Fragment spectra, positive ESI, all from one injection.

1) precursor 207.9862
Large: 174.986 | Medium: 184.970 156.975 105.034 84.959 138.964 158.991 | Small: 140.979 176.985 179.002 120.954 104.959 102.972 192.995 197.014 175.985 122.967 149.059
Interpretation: Likely inorganic or metal-containing ion. Confidence 0.80. It comes off at 750 s.

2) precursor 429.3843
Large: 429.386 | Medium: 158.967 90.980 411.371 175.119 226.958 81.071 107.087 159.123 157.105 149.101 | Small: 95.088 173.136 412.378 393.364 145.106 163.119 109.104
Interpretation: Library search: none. Formula: undetermined. Losses from the precursor: H2O to 411.371, 2 H2O to 393.364. By mass alone: 107.087 C8H11+, 81.071 C6H9+. It comes off at 564 s.

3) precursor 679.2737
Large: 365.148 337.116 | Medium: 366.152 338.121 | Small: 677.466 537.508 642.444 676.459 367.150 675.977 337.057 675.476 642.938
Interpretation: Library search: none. Ranked ion formulas (unconfirmed): C37H43O12+ 0.14. It comes off at 540 s.

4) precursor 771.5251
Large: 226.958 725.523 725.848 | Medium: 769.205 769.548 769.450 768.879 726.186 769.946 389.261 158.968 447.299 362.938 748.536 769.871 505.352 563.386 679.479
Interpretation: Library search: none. Formula: undetermined. Losses from the precursor: CH2O2 to 725.523. It comes off at 581 s.

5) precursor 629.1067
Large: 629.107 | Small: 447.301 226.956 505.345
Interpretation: Likely inorganic or metal-containing ion. A better scan would help confirm this. Confidence 0.62. It comes off at 641 s.

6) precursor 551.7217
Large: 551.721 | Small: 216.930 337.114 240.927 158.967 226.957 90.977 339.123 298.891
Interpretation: Likely inorganic or metal-containing ion. A better scan would help confirm this. Confidence 0.58. It comes off at 587 s.

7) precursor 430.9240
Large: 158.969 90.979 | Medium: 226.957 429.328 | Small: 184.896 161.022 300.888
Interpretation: Likely inorganic or metal-containing ion. Confidence 0.80. It comes off at 594 s.

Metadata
Organism or sample type: Homo sapiens
Mass spectrometer: impact
Clinical group: type 1 diabetes
Extract: methanol-water (1:1)
Method: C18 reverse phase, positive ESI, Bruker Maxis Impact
Material: feces
Title: SEED Grants - - Fecal
Repository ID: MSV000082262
